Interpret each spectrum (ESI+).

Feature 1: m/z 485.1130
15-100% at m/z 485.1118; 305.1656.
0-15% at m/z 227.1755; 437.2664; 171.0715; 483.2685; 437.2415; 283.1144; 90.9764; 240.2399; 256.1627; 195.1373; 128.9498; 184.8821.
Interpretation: Composition C23H21F3N2NaO3S+; not identified further. This ion alone may not settle the call. RT = 6.8 min

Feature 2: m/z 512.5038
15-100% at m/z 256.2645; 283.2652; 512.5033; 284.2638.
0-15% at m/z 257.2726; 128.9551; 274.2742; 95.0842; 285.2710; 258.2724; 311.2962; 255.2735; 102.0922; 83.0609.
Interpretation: Composition C32H66NO3+; not identified further. A better scan would help confirm this. RT = 6.7 min

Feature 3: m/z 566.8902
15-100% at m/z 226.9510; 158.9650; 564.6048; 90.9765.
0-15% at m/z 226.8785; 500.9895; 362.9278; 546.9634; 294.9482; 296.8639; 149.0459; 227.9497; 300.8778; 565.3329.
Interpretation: Likely salt cluster ion: C8O8F12Na5+. A better scan would help confirm this. Estimated probability 0.80. RT = 7.0 min

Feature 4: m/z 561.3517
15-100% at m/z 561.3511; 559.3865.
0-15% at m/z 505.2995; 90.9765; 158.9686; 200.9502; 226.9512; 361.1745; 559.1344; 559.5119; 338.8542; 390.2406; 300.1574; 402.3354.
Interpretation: Tentative composition C29H50N2NaO7+. A better scan would help confirm this. RT = 6.9 min

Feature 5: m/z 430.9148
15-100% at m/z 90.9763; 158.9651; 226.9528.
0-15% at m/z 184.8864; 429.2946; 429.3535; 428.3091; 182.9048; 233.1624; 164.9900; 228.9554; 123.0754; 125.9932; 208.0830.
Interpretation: Reads as inorganic or metal-containing ion. Estimated probability 0.80. RT = 6.8 min

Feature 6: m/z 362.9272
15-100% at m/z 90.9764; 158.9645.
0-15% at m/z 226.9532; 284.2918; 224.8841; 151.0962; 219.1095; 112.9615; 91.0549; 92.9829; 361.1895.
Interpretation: Reads as inorganic or metal-containing ion. Estimated probability 0.80. RT = 7.0 min

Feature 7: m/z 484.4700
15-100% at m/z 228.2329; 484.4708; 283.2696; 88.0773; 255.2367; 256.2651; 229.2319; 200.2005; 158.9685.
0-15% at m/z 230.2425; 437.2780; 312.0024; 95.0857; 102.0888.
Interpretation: Composition C30H62NO3+; not identified further. A better scan would help confirm this. RT = 6.6 min

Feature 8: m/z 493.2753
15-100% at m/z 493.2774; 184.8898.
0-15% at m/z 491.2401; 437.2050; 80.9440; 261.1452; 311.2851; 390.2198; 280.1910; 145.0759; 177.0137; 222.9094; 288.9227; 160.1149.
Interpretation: Low-mass fragments fit 145.0759 C9H9N2+. No confident formula. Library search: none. RT = 6.8 min

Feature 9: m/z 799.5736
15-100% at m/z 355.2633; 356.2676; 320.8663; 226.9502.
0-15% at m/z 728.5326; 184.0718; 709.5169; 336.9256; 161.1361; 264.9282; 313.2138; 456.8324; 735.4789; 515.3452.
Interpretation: Tentative composition C48H79O9+. A better scan would help confirm this. RT = 6.8 min

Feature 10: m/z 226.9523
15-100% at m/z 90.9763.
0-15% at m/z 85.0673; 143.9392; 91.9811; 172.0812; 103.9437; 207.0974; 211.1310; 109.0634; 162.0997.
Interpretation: Likely salt cluster ion: C3HO4F3Na3+. A better scan would help confirm this. Estimated probability 0.95. RT = 6.9 min

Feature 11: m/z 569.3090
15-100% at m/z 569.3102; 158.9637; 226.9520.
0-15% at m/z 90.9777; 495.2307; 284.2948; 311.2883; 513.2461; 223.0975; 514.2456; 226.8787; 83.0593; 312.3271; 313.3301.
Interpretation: Tentative composition C31H46NaO8+. A better scan would help confirm this. RT = 6.8 min

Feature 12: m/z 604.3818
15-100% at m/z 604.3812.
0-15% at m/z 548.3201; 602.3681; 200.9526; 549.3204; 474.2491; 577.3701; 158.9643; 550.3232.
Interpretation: Mass differences fit C4H8 to 548.3201. Formula candidates: C32H55NNaO8+ (80% of fragment height). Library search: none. RT = 7.0 min

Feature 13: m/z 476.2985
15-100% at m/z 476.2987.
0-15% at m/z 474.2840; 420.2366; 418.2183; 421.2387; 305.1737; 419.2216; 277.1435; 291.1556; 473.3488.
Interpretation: Tentative composition C25H43NNaO6+. A better scan would help confirm this. RT = 6.8 min

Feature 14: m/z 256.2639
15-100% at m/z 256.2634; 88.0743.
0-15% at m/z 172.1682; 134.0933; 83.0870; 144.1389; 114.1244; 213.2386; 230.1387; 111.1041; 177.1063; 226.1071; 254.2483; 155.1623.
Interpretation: Composition C16H34NO+; not identified further. A better scan would help confirm this. RT = 6.9 min

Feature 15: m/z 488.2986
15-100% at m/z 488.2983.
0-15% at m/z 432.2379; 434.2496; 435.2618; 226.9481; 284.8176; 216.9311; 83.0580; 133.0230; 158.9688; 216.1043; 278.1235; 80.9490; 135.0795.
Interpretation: Tentative composition C26H43NNaO6+. RT = 6.9 min

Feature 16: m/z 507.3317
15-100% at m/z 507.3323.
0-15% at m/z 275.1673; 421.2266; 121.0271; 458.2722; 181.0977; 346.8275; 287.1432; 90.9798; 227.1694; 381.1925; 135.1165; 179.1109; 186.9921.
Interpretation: Tentative composition C29H47O7+. A better scan would help confirm this. RT = 6.6 min

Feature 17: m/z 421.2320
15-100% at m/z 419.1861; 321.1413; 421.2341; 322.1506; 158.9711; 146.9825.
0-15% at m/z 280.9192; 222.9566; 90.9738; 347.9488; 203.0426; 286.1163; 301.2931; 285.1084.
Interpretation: Tentative composition C18H39NaO7P+. RT = 6.4 min

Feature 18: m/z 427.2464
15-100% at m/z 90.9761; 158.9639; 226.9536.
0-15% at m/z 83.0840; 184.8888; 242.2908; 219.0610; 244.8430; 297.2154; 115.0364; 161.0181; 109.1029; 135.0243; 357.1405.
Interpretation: Tentative composition C24H36NaO5+. A better scan would help confirm this. Some main peaks are unassigned, so the spectrum may be mixed. RT = 6.9 min

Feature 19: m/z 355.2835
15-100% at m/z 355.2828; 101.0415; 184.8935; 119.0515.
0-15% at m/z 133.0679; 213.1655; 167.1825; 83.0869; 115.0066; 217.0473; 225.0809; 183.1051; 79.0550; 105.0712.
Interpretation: Tentative composition C21H39O4+. A better scan would help confirm this. RT = 6.7 min

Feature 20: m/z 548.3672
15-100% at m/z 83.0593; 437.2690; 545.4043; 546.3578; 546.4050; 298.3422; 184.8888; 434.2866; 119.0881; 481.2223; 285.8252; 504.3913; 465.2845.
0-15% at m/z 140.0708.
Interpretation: Low-mass fragments fit 140.0708 C7H10NO2+. No confident formula. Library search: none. RT = 6.9 min

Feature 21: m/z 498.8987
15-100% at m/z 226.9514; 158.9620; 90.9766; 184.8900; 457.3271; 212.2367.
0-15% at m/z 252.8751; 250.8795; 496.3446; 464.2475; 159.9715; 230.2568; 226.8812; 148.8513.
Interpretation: Reads as inorganic or metal-containing ion. A better scan would help confirm this. Estimated probability 0.51. RT = 6.9 min

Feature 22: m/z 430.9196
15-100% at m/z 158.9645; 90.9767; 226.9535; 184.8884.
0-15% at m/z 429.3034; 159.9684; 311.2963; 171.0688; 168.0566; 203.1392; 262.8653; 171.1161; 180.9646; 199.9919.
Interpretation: Reads as inorganic or metal-containing ion. Estimated probability 0.80. RT = 6.8 min

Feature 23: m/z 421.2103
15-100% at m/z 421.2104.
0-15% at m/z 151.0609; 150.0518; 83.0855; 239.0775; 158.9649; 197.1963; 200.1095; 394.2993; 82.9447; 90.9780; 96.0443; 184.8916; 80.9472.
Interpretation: Tentative composition C23H30N2NaO4+. RT = 6.6 min

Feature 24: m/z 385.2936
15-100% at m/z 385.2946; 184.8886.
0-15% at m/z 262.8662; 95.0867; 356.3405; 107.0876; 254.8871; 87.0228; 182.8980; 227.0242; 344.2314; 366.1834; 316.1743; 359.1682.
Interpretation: Reads as siloxane background ion. A better scan would help confirm this. Estimated probability 0.93. RT = 6.6 min

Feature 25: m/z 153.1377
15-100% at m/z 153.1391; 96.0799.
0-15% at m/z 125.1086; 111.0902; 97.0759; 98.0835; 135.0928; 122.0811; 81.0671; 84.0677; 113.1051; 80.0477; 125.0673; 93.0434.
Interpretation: Tentative composition C9H17N2+. A better scan would help confirm this. RT = 7.0 min

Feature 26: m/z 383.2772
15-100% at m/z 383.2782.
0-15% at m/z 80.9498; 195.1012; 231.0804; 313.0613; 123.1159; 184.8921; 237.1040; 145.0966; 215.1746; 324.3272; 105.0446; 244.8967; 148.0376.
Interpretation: Tentative composition C22H39O5+. A better scan would help confirm this. RT = 6.9 min

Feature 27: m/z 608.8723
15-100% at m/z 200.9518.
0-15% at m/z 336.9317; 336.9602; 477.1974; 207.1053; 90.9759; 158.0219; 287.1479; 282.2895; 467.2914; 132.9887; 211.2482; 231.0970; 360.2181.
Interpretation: Reads as inorganic or metal-containing ion. A better scan would help confirm this. Estimated probability 0.55. RT = 6.7 min

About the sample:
MS platform: maXis
This injection: run type: medium control; extract: methanol; time: 72 h anaerobic incubation; method: polar C18 reverse phase, positive ESI, maXis Q-ToF
Title: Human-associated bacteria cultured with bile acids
